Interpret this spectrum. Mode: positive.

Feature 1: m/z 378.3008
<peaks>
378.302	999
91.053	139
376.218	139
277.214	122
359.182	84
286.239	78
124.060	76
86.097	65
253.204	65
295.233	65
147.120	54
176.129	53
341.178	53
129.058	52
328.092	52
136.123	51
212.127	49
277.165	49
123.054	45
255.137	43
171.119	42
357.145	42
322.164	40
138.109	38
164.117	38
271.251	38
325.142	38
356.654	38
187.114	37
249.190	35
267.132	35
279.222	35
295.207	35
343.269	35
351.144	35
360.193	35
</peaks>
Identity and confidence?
Tentative composition C23H40NO3+. This scan alone may not settle the call. RT = 255 s

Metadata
Source: Mus musculus
MS platform: maXis
Preparation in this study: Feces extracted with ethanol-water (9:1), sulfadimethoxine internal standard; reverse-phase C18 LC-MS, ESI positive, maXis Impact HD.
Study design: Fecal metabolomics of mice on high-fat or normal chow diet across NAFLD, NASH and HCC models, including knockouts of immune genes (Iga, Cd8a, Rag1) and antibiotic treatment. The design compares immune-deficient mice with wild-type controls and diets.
Material: feces
Treatment: high-fat diet
Antibiotics: none
Time: 6 months
Strain: C57Bl/6
Genotype: Iga knockout
Health: obese no IgA
Method: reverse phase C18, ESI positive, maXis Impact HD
Extract: ethanol-water (9:1)
Data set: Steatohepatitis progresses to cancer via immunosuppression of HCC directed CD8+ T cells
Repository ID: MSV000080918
